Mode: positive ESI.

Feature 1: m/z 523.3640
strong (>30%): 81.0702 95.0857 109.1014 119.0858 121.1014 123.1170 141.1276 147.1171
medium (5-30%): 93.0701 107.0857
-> Ion C30H51O7+, likely [M+H]+ of C30H50O7; structure open. Retention 620 s.
Peaks:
m/z 147.1171 C11H15+
m/z 141.1276 C9H17O+
m/z 123.1170 C9H15+
m/z 121.1014 C9H13+
m/z 119.0858 C9H11+
m/z 109.1014 C8H13+
m/z 107.0857 C8H11+
m/z 95.0857 C7H11+
m/z 93.0701 C7H9+
m/z 81.0702 C6H9+

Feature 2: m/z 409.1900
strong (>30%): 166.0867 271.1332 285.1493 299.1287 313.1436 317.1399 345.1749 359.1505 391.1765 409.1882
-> Precursor loses CH2O2 + H2O to 345.1749. Small ions: 166.0867 C9H12NO2+. Retention 403 s.

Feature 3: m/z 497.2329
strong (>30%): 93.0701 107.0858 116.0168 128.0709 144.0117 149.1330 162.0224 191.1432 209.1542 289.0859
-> Tentative composition C24H37N2O7S+. Retention 552 s.
Peaks:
m/z 289.0859 C11H17N2O5S+
m/z 209.1542 C13H21O2+
m/z 191.1432 C13H19O+
m/z 162.0224 C5H8NO3S+
m/z 149.1330 C11H17+
m/z 144.0117 C5H6NO2S+
m/z 128.0709 C6H10NO2+
m/z 116.0168 C4H6NOS+
m/z 107.0858 C8H11+
m/z 93.0701 C7H9+

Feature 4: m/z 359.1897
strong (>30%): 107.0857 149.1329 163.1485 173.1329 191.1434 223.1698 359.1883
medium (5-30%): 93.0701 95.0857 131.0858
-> Small ions: 173.1329 C13H17+, 163.1485 C12H19+, 149.1329 C11H17+, 131.0858 C10H11+, 107.0857 C8H11+, 95.0857 C7H11+, 93.0701 C7H9+. Formula candidates: C18H31O5S+ (score 0.34, explains 100%). Retention 594 s.

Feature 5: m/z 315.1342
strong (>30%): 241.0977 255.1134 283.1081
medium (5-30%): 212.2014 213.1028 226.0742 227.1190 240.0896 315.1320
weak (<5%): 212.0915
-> Ion C17H19N2O4+, likely [M+H]+ of C17H18N2O4; structure open. Retention 428 s.
Peaks:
m/z 315.1320 C17H19N2O4+ precursor
m/z 283.1081 C16H15N2O3+ (CH4O lost)
m/z 255.1134 C15H15N2O2+ (C2H4O2 lost)
m/z 241.0977 C14H13N2O2+ (C3H6O2 lost)
m/z 227.1190 C14H15N2O+ (C3H4O3 lost)
m/z 213.1028 C13H13N2O+

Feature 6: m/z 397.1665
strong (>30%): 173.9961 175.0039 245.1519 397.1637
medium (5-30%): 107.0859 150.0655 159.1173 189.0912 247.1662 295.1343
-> Small ions: 159.1173 C12H15+, 107.0859 C8H11+. Retention 518 s.

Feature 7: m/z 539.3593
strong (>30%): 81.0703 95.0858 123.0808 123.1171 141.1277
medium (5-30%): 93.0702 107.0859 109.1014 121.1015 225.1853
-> Ion C30H51O8+, likely [M+H]+ of C30H50O8; structure open. Retention 568 s.
Peaks:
m/z 225.1853 C14H25O2+
m/z 141.1277 C9H17O+
m/z 123.1171 C9H15+
m/z 123.0808 C8H11O+
m/z 121.1015 C9H13+
m/z 109.1014 C8H13+
m/z 107.0859 C8H11+
m/z 95.0858 C7H11+
m/z 93.0702 C7H9+
m/z 81.0703 C6H9+

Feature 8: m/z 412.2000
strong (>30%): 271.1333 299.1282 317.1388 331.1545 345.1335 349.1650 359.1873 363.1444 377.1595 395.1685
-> Not annotated. Retention 412 s.

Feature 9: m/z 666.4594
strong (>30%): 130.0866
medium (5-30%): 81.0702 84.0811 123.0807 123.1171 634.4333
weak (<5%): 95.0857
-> Tentative composition C37H64NO9+. Retention 575 s.
Peaks:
m/z 634.4333 C36H60NO8+ (CH4O lost)
m/z 130.0866 C6H12NO2+
m/z 123.1171 C9H15+
m/z 123.0807 C8H11O+
m/z 84.0811 C5H10N+
m/z 81.0702 C6H9+

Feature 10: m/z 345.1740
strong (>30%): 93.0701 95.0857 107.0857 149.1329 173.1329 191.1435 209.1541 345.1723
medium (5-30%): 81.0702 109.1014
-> Formula candidates: C17H29O5S+ (score 0.88, explains 100%). Under C17H29O5S+: assigned ions: 209.1541 C13H21O2+, 191.1435 C13H19O+, 173.1329 C13H17+, 149.1329 C11H17+, 109.1014 C8H13+, 107.0857 C8H11+, 95.0857 C7H11+, 93.0701 C7H9+, 81.0702 C6H9+. Retention 570 s.

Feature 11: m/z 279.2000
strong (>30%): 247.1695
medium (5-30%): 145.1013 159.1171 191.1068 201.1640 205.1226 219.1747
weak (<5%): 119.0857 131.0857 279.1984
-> No annotation. Retention 620 s.

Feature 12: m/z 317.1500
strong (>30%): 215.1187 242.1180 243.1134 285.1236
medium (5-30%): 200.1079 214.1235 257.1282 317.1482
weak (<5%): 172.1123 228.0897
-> Ion C17H21N2O4+, likely [M+H]+ of C17H20N2O4; structure open. Retention 494 s.
Peaks:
m/z 317.1482 C17H21N2O4+ precursor
m/z 285.1236 C16H17N2O3+ (CH4O lost)
m/z 257.1282 C15H17N2O2+ (C2H4O2 lost)
m/z 243.1134 C14H15N2O2+ (C3H6O2 lost)
m/z 242.1180 C15H16NO2+ (C2H5NO2 lost)
m/z 215.1187 C13H15N2O+
m/z 214.1235 C14H16NO+
m/z 200.1079 C13H14NO+
m/z 172.1123 C12H14N+

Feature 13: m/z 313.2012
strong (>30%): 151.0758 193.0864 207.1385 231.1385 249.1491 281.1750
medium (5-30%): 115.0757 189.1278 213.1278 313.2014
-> Ion C17H29O5+, likely [M+H]+ of C17H28O5; structure open. Retention 433 s.
Possible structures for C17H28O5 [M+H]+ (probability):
Arteether, CCOC1OC2OC3(C)CCC4C(C)CCC(C1C)C24OO3 0.11
methyl 9-(2-methoxy-3,4-dimethyl-5-oxofuran-2-yl)nonanoate, COC(=O)CCCCCCCCC1(OC)OC(=O)C(C)=C1C 0.10
not listed 0.79
Peaks:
m/z 313.2014 C17H29O5+ precursor
m/z 281.1750 C16H25O4+ (CH4O lost)
m/z 249.1491 C15H21O3+ (C2H8O2 lost)
m/z 231.1385 C15H19O2+ (C2H10O3 lost)
m/z 213.1278 C15H17O+
m/z 207.1385 C13H19O2+
m/z 151.0758 C9H11O2+
m/z 115.0757 C6H11O2+

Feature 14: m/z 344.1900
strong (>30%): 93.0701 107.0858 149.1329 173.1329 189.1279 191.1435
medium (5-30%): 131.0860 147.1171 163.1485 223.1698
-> Ion C17H30NO4S+, likely [M+H]+ of C17H29NO4S; structure open. Retention 450 s.
Peaks:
m/z 223.1698 C14H23O2+
m/z 191.1435 C13H19O+
m/z 189.1279 C13H17O+
m/z 173.1329 C13H17+
m/z 163.1485 C12H19+
m/z 149.1329 C11H17+
m/z 147.1171 C11H15+
m/z 131.0860 C10H11+
m/z 107.0858 C8H11+
m/z 93.0701 C7H9+

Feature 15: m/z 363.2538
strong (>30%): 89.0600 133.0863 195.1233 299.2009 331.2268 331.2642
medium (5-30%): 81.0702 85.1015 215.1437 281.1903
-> Ion C22H35O4+, likely [M+H]+ of C22H34O4; structure open. Retention 640 s.
Peaks:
m/z 331.2268 C21H31O3+ (CH4O lost)
m/z 299.2009 C20H27O2+ (C2H8O2 lost)
m/z 281.1903 C20H25O+ (C2H10O3 lost)
m/z 215.1437 C15H19O+
m/z 85.1015 C6H13+
m/z 81.0702 C6H9+

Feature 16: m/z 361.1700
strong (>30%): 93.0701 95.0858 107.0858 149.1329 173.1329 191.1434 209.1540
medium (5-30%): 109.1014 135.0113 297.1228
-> Formula candidates: C18H25N4O2S+ (score 0.80, explains 91%). If right, neutral C18H24N4O2S, [M+H]+. Under C18H25N4O2S+: assigned ions: 209.1540 C13H21O2+, 191.1434 C13H19O+, 173.1329 C13H17+, 149.1329 C11H17+, 109.1014 C8H13+, 107.0858 C8H11+, 95.0858 C7H11+, 93.0701 C7H9+. Retention 434 s.

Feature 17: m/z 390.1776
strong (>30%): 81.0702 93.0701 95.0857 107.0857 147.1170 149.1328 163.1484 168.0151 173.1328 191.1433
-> Ion C18H32NO4S2+, likely [M+H]+ of C18H31NO4S2; structure open. Retention 506 s.
Peaks:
m/z 191.1433 C13H19O+
m/z 173.1328 C13H17+
m/z 168.0151 C4H10NO2S2+
m/z 163.1484 C12H19+
m/z 149.1328 C11H17+
m/z 147.1170 C11H15+
m/z 107.0857 C8H11+
m/z 95.0857 C7H11+
m/z 93.0701 C7H9+
m/z 81.0702 C6H9+

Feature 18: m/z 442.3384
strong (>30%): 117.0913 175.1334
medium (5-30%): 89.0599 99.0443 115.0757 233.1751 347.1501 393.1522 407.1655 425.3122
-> [M+NH4]+ of C21H44O8; best candidate, uncertain: PPG (7), CC(O)COC(C)COC(C)COC(C)COC(C)COC(C)COC(C)CO. Class: Organooxygen compounds. Retention 425 s.
Possible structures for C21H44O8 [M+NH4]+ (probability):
PPG (7), CC(O)COC(C)COC(C)COC(C)COC(C)COC(C)COC(C)CO 0.69
CC(O)COCC(C)OCC(C)OCC(C)OCC(C)OCC(C)OCC(C)O 0.04
not listed 0.27
Peaks:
m/z 425.3122 C21H45O8+ (NH3 lost)
m/z 233.1751 C12H25O4+
m/z 175.1334 C9H19O3+
m/z 117.0913 C6H13O2+
m/z 115.0757 C6H11O2+
m/z 99.0443 C5H7O2+
m/z 89.0599 C4H9O2+

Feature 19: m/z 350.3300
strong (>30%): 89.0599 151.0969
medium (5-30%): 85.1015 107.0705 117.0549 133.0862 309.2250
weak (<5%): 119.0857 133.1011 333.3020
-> Small ions: 133.0862 C6H13O3+, 117.0549 C5H9O3+, 107.0705 C4H11O3+, 89.0599 C4H9O2+, 85.1015 C6H13+. Retention 662 s.

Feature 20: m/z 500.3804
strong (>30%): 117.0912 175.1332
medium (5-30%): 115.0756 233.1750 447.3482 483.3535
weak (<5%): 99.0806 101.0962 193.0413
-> [M+NH4]+ of C24H50O9, probably PPG (8), CC(O)COC(C)COC(C)COC(C)COC(C)COC(C)COC(C)COC(C)CO. Class: Organooxygen compounds. Retention 464 s.
Possible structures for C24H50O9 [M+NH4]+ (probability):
PPG (8), CC(O)COC(C)COC(C)COC(C)COC(C)COC(C)COC(C)COC(C)CO 0.75
OCCCOCCCOCCCOCCCOCCCOCCCOCCCOCCCO 0.05
CC(O)COC(C)COC(C)COC(C)COCC(C)OCC(C)OCC(C)OCC(C)O 0.04
not listed 0.16
Peaks:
m/z 483.3535 C24H51O9+ (NH3 lost)
m/z 233.1750 C12H25O4+
m/z 175.1332 C9H19O3+
m/z 117.0912 C6H13O2+
m/z 115.0756 C6H11O2+
m/z 99.0806 C6H11O+

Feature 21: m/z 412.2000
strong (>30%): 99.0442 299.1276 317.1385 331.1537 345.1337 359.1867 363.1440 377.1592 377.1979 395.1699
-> Small ions: 99.0442 C5H7O2+. Retention 419 s.

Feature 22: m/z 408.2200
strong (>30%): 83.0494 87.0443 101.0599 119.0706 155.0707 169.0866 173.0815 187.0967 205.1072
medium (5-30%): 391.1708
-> Small ions: 173.0815 C8H13O4+, 169.0866 C9H13O3+, 155.0707 C8H11O3+, 119.0706 C5H11O3+, 101.0599 C5H9O2+, 87.0443 C4H7O2+, 83.0494 C5H7O+. Retention 499 s.

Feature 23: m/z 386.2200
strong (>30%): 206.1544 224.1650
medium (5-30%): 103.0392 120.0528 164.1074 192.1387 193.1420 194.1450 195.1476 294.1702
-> Ion C19H32NO7+, likely [M+H]+ of C19H31NO7; structure open. Retention 468 s.
Peaks:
m/z 294.1702 C16H24NO4+ (C3H8O3 lost)
m/z 224.1650 C13H22NO2+
m/z 206.1544 C13H20NO+
m/z 192.1387 C12H18NO+
m/z 164.1074 C10H14NO+
m/z 103.0392 C4H7O3+

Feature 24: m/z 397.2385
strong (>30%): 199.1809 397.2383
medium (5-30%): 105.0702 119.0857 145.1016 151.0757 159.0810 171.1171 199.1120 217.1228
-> Ion C25H33O4+, likely [M+H]+ of C25H32O4; structure open. Class: Prenol lipids. Retention 449 s.
Peaks:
m/z 397.2383 C25H33O4+ precursor
m/z 217.1228 C14H17O2+
m/z 199.1120 C14H15O+
m/z 171.1171 C13H15+
m/z 159.0810 C11H11O+
m/z 151.0757 C9H11O2+
m/z 145.1016 C11H13+
m/z 119.0857 C9H11+
m/z 105.0702 C8H9+

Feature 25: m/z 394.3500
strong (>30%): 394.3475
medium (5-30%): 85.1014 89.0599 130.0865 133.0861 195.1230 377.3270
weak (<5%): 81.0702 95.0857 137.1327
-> Small ions: 137.1327 C10H17+, 133.0861 C6H13O3+, 130.0865 C6H12NO2+, 95.0857 C7H11+, 89.0599 C4H9O2+, 85.1014 C6H13+, 81.0702 C6H9+. Retention 649 s.

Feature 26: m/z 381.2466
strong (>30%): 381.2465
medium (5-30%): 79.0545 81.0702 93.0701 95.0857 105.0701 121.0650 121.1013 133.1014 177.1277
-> Formula candidates: C22H37O3S+ (score 0.55, explains 100%). Under C22H37O3S+: assigned ions: 177.1277 C12H17O+, 133.1014 C10H13+, 121.1013 C9H13+, 121.0650 C8H9O+, 105.0701 C8H9+, 95.0857 C7H11+, 93.0701 C7H9+, 81.0702 C6H9+, 79.0545 C6H7+. Retention 488 s.

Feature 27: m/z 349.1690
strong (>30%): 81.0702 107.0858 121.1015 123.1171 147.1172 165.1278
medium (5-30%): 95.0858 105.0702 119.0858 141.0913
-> Formula candidates: C16H29O6S+ (score 0.74, explains 100%). If right, neutral C16H28O6S, [M+H]+. Under C16H29O6S+: fragments: 165.1278 C11H17O+, 147.1172 C11H15+, 141.0913 C8H13O2+, 123.1171 C9H15+, 121.1015 C9H13+, 119.0858 C9H11+, 107.0858 C8H11+, 105.0702 C8H9+, 95.0858 C7H11+, 81.0702 C6H9+. Retention 459 s.

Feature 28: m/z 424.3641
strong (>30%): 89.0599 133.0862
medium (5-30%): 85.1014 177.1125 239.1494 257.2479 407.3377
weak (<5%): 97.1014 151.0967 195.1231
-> [M+NH4]+ of C22H46O6; probably Laureth-5, CCCCCCCCCCCCOCCOCCOCCOCCOCCO or a near isomer. Class: Organooxygen compounds. Retention 654 s.
Possible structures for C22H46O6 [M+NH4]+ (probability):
Laureth-5, CCCCCCCCCCCCOCCOCCOCCOCCOCCO 0.82
not listed 0.18
Peaks:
m/z 407.3377 C22H47O6+ (NH3 lost)
m/z 239.1494 C10H23O6+
m/z 151.0967 C6H15O4+
m/z 85.1014 C6H13+

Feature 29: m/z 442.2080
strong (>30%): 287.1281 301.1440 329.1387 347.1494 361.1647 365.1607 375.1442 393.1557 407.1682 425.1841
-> Ion C21H32NO9+, likely [M+NH4]+ of C21H28O9; structure open. Retention 405 s.
Peaks:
m/z 393.1557 C20H25O8+ (CH7NO lost)
m/z 375.1442 C20H23O7+ (CH9NO2 lost)
m/z 365.1607 C19H25O7+ (C2H7NO2 lost)
m/z 361.1647 C20H25O6+ (CH7NO3 lost)
m/z 347.1494 C19H23O6+ (C2H9NO3 lost)
m/z 329.1387 C19H21O5+
m/z 301.1440 C18H21O4+

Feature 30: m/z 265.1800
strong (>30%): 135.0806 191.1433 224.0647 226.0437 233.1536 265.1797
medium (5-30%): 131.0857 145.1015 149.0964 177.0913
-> Ion C16H25O3+, likely [M+H]+ of C16H24O3; structure open. Retention 487 s.
Peaks:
m/z 265.1797 C16H25O3+ precursor
m/z 233.1536 C15H21O2+ (CH4O lost)
m/z 191.1433 C13H19O+ (C3H6O2 lost)
m/z 177.0913 C11H13O2+ (C5H12O lost)
m/z 149.0964 C10H13O+
m/z 145.1015 C11H13+
m/z 135.0806 C9H11O+
m/z 131.0857 C10H11+

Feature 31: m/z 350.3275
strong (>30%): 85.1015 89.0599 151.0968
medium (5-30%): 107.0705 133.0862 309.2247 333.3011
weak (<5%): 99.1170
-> Tentatively 2-[2-(2-tridecoxyethoxy)ethoxy]ethanol, CCCCCCCCCCCCCOCCOCCOCCO or a related isomer (C19H40O4, [M+NH4]+). Class: Organooxygen compounds. Retention 656 s.
Possible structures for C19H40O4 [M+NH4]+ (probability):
2-[2-(2-tridecoxyethoxy)ethoxy]ethanol, CCCCCCCCCCCCCOCCOCCOCCO 0.57
not listed 0.43
Peaks:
m/z 333.3011 C19H41O4+ (NH3 lost)
m/z 151.0968 C6H15O4+
m/z 107.0705 C4H11O3+
m/z 85.1015 C6H13+

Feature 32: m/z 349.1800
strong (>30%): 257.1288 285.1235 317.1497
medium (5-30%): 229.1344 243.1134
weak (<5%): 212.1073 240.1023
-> Reads as metal adduct ion. Retention 416 s.

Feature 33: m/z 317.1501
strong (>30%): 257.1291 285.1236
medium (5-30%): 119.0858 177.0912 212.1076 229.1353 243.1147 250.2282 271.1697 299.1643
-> Ion C17H21N2O4+, likely [M+H]+ of C17H20N2O4; structure open. Retention 423 s.
Peaks:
m/z 285.1236 C16H17N2O3+ (CH4O lost)
m/z 257.1291 C15H17N2O2+ (C2H4O2 lost)
m/z 212.1076 C14H14NO+
m/z 177.0912 C11H13O2+
m/z 119.0858 C9H11+

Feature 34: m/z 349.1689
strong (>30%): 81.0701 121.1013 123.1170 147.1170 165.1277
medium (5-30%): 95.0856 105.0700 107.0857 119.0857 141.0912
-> Formula candidates: C16H29O6S+ (score 0.86, explains 100%). If right, neutral C16H28O6S, [M+H]+. Under C16H29O6S+: fragments: 165.1277 C11H17O+, 147.1170 C11H15+, 141.0912 C8H13O2+, 123.1170 C9H15+, 121.1013 C9H13+, 119.0857 C9H11+, 107.0857 C8H11+, 105.0700 C8H9+, 95.0856 C7H11+, 81.0701 C6H9+. Retention 465 s.

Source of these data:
Source given for the study: environmental samples
Acquired on: Q Exactive
Sample: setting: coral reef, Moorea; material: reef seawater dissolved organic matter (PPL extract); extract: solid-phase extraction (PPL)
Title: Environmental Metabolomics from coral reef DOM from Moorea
